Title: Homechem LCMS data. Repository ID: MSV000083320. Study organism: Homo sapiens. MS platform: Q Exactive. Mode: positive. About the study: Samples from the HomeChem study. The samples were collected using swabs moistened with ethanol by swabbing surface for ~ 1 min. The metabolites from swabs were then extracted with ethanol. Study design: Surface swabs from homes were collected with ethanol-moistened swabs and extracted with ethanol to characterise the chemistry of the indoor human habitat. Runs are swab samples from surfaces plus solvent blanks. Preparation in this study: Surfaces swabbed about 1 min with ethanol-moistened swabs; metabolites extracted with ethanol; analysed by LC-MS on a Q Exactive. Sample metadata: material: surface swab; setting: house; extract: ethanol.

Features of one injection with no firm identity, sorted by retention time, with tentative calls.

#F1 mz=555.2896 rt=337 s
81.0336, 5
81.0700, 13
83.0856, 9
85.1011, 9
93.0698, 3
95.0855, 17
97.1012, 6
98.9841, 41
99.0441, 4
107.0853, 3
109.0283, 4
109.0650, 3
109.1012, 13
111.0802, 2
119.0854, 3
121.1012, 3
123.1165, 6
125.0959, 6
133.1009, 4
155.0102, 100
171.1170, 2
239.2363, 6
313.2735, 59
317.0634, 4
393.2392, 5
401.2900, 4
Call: Probably LPI 16:0, C25H49O12P, as [M+H-H2O]+. Confidence 0.81.
Peak assignments: m/z 393.2392 C19H38O6P+ | m/z 317.0634 C9H18O10P+ | m/z 313.2735 C19H37O3+ | m/z 239.2363 C16H31O+ | m/z 155.0102 C3H8O5P+ | m/z 125.0959 C8H13O+ | m/z 123.1165 C9H15+ | m/z 109.1012 C8H13+ | m/z 109.0283 C6H5O2+ | m/z 99.0441 C5H7O2+ | m/z 98.9841 H4O4P+ | m/z 97.1012 C7H13+ | m/z 95.0855 C7H11+ | m/z 85.1011 C6H13+ | m/z 83.0856 C6H11+ | m/z 81.0700 C6H9+ | m/z 81.0336 C5H5O+

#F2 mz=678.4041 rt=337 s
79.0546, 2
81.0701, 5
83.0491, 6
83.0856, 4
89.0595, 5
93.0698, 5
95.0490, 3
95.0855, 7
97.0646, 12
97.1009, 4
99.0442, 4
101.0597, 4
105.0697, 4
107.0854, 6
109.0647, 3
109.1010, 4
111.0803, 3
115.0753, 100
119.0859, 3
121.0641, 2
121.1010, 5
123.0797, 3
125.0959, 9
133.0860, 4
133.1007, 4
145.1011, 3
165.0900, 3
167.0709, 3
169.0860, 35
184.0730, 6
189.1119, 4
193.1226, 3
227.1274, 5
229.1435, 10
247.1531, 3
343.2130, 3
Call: C33H60NO13+; most likely C33H56O13 as [M+NH4]+. No structure assigned. This scan alone may not settle the call. Confidence 0.82.
Peak assignments: m/z 229.1435 C12H21O4+ | m/z 227.1274 C12H19O4+ | m/z 189.1119 C9H17O4+ | m/z 169.0860 C9H13O3+ | m/z 125.0959 C8H13O+ | m/z 121.1010 C9H13+ | m/z 115.0753 C6H11O2+ | m/z 107.0854 C8H11+ | m/z 99.0442 C5H7O2+ | m/z 97.0646 C6H9O+ | m/z 95.0855 C7H11+ | m/z 93.0698 C7H9+ | m/z 89.0595 C4H9O2+ | m/z 83.0856 C6H11+ | m/z 83.0491 C5H7O+ | m/z 81.0701 C6H9+

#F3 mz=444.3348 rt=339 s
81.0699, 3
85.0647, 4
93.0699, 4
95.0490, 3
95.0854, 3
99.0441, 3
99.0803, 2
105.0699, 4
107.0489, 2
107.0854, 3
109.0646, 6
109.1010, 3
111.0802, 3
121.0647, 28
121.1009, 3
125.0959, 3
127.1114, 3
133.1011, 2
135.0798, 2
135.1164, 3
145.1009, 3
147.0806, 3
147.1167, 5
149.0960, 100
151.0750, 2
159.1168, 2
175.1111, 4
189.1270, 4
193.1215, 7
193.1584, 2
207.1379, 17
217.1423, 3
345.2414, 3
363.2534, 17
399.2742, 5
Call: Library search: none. Formula: undetermined. Small ions: 149.0960 C10H13O+, 147.1167 C11H15+, 121.0647 C8H9O+.

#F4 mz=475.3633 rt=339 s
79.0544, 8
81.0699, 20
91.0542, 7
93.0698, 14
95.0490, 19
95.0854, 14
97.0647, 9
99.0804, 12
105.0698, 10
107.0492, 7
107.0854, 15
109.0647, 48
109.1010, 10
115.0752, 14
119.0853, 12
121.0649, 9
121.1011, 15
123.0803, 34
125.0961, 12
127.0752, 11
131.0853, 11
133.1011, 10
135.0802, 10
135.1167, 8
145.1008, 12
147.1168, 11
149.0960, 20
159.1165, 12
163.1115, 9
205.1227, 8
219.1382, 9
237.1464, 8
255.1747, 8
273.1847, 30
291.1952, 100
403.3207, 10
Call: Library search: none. Ranked ion formulas (unconfirmed): C26H51O7+, score 0.41; C27H47N4O3+, score 0.25. Small ions: 163.1115 C11H15O+, 159.1165 C12H15+, 149.0960 C10H13O+, 147.1168 C11H15+, 145.1008 C11H13+, 135.1167 C10H15+, 135.0802 C9H11O+, 133.1011 C10H13+, 131.0853 C10H11+, 127.0752 C7H11O2+, 125.0961 C8H13O+, 123.0803 C8H11O+, 121.1011 C9H13+, 121.0649 C8H9O+, 119.0853 C9H11+, 115.0752 C6H11O2+, 109.1010 C8H13+, 109.0647 C7H9O+, 107.0854 C8H11+, 107.0492 C7H7O+, 105.0698 C8H9+, 99.0804 C6H11O+, 97.0647 C6H9O+, 95.0854 C7H11+, 95.0490 C6H7O+, 93.0698 C7H9+, 91.0542 C7H7+, 81.0699 C6H9+, 79.0544 C6H7+.

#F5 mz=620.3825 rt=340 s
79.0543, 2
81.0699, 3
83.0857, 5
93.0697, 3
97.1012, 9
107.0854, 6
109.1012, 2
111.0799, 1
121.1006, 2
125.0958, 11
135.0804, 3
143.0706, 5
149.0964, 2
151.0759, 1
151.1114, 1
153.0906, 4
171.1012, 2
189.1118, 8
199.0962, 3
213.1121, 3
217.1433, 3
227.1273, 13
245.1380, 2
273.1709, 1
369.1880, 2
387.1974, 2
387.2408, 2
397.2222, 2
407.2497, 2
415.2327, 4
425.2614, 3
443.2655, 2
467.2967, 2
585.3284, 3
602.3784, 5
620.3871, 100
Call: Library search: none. Formula: undetermined. Small ions: 151.0759 C9H11O2+, 149.0964 C10H13O+, 143.0706 C7H11O3+, 135.0804 C9H11O+, 121.1006 C9H13+, 109.1012 C8H13+, 107.0854 C8H11+, 97.1012 C7H13+, 93.0697 C7H9+, 83.0857 C6H11+, 81.0699 C6H9+, 79.0543 C6H7+.

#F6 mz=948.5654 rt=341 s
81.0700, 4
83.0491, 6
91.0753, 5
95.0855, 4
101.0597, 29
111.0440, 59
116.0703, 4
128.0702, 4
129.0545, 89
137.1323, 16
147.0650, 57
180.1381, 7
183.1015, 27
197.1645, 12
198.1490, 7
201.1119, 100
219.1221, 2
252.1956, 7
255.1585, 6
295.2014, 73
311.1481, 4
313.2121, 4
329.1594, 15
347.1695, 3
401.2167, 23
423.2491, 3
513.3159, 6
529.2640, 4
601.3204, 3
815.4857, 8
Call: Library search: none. Formula: undetermined. Small ions: 137.1323 C10H17+, 129.0545 C6H9O3+, 111.0440 C6H7O2+, 101.0597 C5H9O2+, 91.0753 C4H11O2+, 83.0491 C5H7O+.

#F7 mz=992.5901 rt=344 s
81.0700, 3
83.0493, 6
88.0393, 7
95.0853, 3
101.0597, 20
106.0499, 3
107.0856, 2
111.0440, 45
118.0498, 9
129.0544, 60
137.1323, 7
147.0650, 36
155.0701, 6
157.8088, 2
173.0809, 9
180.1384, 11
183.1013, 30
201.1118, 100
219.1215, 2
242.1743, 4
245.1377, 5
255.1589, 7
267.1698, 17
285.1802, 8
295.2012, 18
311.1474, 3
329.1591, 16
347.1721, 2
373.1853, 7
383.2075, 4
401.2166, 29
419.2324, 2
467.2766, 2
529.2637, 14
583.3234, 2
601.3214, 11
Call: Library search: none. Formula: undetermined. Small ions: 155.0701 C8H11O3+, 137.1323 C10H17+, 129.0544 C6H9O3+, 118.0498 C4H8NO3+, 111.0440 C6H7O2+, 101.0597 C5H9O2+, 88.0393 C3H6NO2+, 83.0493 C5H7O+.

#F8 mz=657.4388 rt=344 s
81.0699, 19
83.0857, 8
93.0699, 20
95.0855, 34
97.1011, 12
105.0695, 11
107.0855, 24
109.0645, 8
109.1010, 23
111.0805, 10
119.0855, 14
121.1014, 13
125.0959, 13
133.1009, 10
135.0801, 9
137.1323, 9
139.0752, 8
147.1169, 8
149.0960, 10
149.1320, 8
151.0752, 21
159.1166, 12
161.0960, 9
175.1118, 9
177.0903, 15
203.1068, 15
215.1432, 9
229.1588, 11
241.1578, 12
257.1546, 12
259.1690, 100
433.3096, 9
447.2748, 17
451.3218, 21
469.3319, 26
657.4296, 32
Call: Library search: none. Ranked ion formulas (unconfirmed): C39H61O8+, score 0.49; C38H62N2O5P+, score 0.22. Small ions: 159.1166 C12H15+, 149.1320 C11H17+, 149.0960 C10H13O+, 147.1169 C11H15+, 137.1323 C10H17+, 133.1009 C10H13+, 125.0959 C8H13O+, 121.1014 C9H13+, 119.0855 C9H11+, 111.0805 C7H11O+, 109.1010 C8H13+, 107.0855 C8H11+, 105.0695 C8H9+, 97.1011 C7H13+, 95.0855 C7H11+, 93.0699 C7H9+, 83.0857 C6H11+, 81.0699 C6H9+.

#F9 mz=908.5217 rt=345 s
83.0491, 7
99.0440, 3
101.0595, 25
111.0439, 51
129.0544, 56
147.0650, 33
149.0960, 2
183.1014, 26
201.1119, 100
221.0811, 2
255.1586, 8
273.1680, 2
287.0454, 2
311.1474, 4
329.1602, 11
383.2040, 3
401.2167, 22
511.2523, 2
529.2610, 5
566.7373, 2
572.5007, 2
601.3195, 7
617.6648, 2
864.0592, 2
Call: C44H78NO18+; most likely C44H74O18 as [M+NH4]+. No structure assigned. Confidence 0.75.
Peak assignments: m/z 601.3195 C30H49O12+ | m/z 401.2167 C20H33O8+ | m/z 329.1602 C16H25O7+ | m/z 255.1586 C14H23O4+ | m/z 201.1119 C10H17O4+ | m/z 183.1014 C10H15O3+ | m/z 147.0650 C6H11O4+ | m/z 129.0544 C6H9O3+ | m/z 111.0439 C6H7O2+ | m/z 101.0595 C5H9O2+ | m/z 83.0491 C5H7O+

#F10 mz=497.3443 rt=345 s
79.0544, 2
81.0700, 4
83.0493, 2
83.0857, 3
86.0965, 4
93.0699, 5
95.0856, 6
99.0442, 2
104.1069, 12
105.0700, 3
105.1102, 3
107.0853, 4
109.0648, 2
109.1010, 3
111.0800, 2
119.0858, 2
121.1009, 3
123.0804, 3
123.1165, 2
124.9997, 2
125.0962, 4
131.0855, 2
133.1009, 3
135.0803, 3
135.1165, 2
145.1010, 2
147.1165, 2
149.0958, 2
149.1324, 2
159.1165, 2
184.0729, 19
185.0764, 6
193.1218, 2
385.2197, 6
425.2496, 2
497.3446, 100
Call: Best ion formula, uncertain: C24H51NO7P+. The selected precursor is its M+1 isotope peak. Confidence 0.87.

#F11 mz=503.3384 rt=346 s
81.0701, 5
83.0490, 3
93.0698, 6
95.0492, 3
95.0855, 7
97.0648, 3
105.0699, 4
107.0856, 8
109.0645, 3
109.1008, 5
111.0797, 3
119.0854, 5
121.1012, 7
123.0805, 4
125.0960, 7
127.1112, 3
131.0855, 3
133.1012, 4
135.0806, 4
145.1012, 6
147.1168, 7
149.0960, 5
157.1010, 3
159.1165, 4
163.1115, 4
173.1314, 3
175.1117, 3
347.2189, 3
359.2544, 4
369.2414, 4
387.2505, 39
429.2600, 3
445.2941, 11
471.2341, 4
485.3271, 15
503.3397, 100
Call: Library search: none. Formula: undetermined. Mass differences fit H2O to 485.3271. Small ions: 163.1115 C11H15O+, 159.1165 C12H15+, 157.1010 C12H13+, 149.0960 C10H13O+, 147.1168 C11H15+, 145.1012 C11H13+, 135.0806 C9H11O+, 133.1012 C10H13+, 131.0855 C10H11+, 125.0960 C8H13O+, 123.0805 C8H11O+, 121.1012 C9H13+, 119.0854 C9H11+, 109.1008 C8H13+, 107.0856 C8H11+, 105.0699 C8H9+, 97.0648 C6H9O+, 95.0855 C7H11+, 95.0492 C6H7O+, 93.0698 C7H9+, 83.0490 C5H7O+, 81.0701 C6H9+.

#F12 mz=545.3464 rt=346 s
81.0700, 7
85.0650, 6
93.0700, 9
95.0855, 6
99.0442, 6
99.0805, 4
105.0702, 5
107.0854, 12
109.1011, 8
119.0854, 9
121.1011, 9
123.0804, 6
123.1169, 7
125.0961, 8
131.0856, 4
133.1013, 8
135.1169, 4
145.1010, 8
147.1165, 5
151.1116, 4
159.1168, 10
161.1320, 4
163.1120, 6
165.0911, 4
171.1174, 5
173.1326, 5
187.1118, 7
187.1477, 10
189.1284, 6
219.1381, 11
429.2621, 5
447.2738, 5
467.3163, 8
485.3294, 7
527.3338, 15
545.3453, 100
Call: C30H50NaO7+; most likely C30H50O7 as [M+Na]+. No structure assigned. Confidence 0.79.
Peak assignments: m/z 545.3453 precursor | m/z 527.3338 C30H48NaO6+ loss of H2O | m/z 467.3163 C30H43O4+ loss of H7NaO3 | m/z 447.2738 C26H39O6+ loss of C4H11NaO | m/z 429.2621 C24H38NaO5+ | m/z 219.1381 C14H19O2+ | m/z 187.1477 C14H19+ | m/z 187.1118 C13H15O+ | m/z 173.1326 C13H17+ | m/z 171.1174 C13H15+ | m/z 165.0911 C10H13O2+ | m/z 163.1120 C11H15O+ | m/z 161.1320 C12H17+ | m/z 159.1168 C12H15+ | m/z 151.1116 C10H15O+ | m/z 147.1165 C11H15+ | m/z 145.1010 C11H13+ | m/z 135.1169 C10H15+ | m/z 133.1013 C10H13+ | m/z 131.0856 C10H11+ | m/z 125.0961 C8H13O+ | m/z 123.1169 C9H15+ | m/z 123.0804 C8H11O+ | m/z 121.1011 C9H13+ | m/z 119.0854 C9H11+ | m/z 109.1011 C8H13+ | m/z 107.0854 C8H11+ | m/z 105.0702 C8H9+ | m/z 99.0805 C6H11O+ | m/z 99.0442 C5H7O2+ | m/z 95.0855 C7H11+ | m/z 93.0700 C7H9+ | m/z 85.0650 C5H9O+ | m/z 81.0700 C6H9+

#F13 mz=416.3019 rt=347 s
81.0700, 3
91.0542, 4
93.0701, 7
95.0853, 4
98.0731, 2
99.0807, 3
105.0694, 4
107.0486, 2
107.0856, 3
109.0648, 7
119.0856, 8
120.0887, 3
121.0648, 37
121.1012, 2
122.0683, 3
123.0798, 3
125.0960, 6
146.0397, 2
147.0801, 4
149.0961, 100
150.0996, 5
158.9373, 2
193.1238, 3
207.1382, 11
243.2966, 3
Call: Best ion formula, uncertain: C22H42NO6+. Confidence 0.67.
Peak assignments: m/z 207.1382 C13H19O2+ | m/z 149.0961 C10H13O+ | m/z 147.0801 C10H11O+ | m/z 125.0960 C8H13O+ | m/z 121.0648 C8H9O+ | m/z 119.0856 C9H11+ | m/z 109.0648 C7H9O+ | m/z 95.0853 C7H11+ | m/z 93.0701 C7H9+

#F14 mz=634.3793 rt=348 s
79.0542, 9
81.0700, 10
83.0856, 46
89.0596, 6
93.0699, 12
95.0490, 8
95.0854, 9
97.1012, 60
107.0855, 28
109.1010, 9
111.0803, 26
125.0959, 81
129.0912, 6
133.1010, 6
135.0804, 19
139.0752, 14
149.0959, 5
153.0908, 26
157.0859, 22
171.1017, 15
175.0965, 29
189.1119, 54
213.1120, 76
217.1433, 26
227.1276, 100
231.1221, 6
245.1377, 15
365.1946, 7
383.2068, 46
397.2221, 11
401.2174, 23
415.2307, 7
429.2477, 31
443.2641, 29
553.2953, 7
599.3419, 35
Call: C31H56NO12+; most likely C31H52O12 as [M+NH4]+. No structure assigned. Confidence 0.88.
Peak assignments: m/z 599.3419 C31H51O11+ loss of H2O + NH3 | m/z 443.2641 C23H39O8+ | m/z 429.2477 C22H37O8+ | m/z 415.2307 C21H35O8+ | m/z 401.2174 C20H33O8+ | m/z 397.2221 C21H33O7+ | m/z 383.2068 C20H31O7+ | m/z 245.1377 C12H21O5+ | m/z 231.1221 C11H19O5+ | m/z 227.1276 C12H19O4+ | m/z 217.1433 C11H21O4+ | m/z 213.1120 C11H17O4+ | m/z 189.1119 C9H17O4+ | m/z 175.0965 C8H15O4+ | m/z 171.1017 C9H15O3+ | m/z 157.0859 C8H13O3+ | m/z 153.0908 C9H13O2+ | m/z 149.0959 C10H13O+ | m/z 139.0752 C8H11O2+ | m/z 135.0804 C9H11O+ | m/z 133.1010 C10H13+ | m/z 129.0912 C7H13O2+ | m/z 125.0959 C8H13O+ | m/z 111.0803 C7H11O+ | m/z 109.1010 C8H13+ | m/z 107.0855 C8H11+ | m/z 97.1012 C7H13+ | m/z 95.0854 C7H11+ | m/z 95.0490 C6H7O+ | m/z 93.0699 C7H9+ | m/z 89.0596 C4H9O2+ | m/z 83.0856 C6H11+ | m/z 81.0700 C6H9+ | m/z 79.0542 C6H7+

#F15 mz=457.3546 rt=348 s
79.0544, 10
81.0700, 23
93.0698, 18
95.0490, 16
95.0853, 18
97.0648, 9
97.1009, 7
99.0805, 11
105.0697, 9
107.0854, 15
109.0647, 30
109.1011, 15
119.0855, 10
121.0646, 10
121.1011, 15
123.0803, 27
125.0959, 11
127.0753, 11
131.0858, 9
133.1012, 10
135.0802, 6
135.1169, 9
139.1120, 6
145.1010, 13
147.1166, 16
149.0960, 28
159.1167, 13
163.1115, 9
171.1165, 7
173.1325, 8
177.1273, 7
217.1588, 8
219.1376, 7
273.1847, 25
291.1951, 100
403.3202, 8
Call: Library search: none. Formula: undetermined. Small ions: 173.1325 C13H17+, 171.1165 C13H15+, 159.1167 C12H15+, 149.0960 C10H13O+, 147.1166 C11H15+, 145.1010 C11H13+, 139.1120 C9H15O+, 135.1169 C10H15+, 135.0802 C9H11O+, 133.1012 C10H13+, 131.0858 C10H11+, 127.0753 C7H11O2+, 125.0959 C8H13O+, 123.0803 C8H11O+, 121.1011 C9H13+, 121.0646 C8H9O+, 119.0855 C9H11+, 109.1011 C8H13+, 109.0647 C7H9O+, 107.0854 C8H11+, 105.0697 C8H9+, 99.0805 C6H11O+, 97.1009 C7H13+, 97.0648 C6H9O+, 95.0853 C7H11+, 95.0490 C6H7O+, 93.0698 C7H9+, 81.0700 C6H9+, 79.0544 C6H7+.

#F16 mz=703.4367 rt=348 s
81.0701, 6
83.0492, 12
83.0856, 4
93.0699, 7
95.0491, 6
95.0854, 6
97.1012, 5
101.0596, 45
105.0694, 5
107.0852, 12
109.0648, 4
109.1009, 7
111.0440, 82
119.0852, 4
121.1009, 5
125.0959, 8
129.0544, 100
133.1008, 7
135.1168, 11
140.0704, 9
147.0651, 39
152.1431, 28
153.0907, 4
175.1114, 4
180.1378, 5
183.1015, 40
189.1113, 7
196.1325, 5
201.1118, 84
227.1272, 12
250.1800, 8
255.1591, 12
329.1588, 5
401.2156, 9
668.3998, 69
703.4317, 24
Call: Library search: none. Ranked ion formulas (unconfirmed): C35H63N2O12+, score 0.27. Mass differences fit H2O + NH3 to 668.3998. Small ions: 152.1431 C10H18N+, 140.0704 C7H10NO2+, 135.1168 C10H15+, 133.1008 C10H13+, 125.0959 C8H13O+, 111.0440 C6H7O2+, 109.1009 C8H13+, 107.0852 C8H11+, 101.0596 C5H9O2+, 97.1012 C7H13+, 95.0854 C7H11+, 95.0491 C6H7O+, 93.0699 C7H9+, 83.0492 C5H7O+, 81.0701 C6H9+.
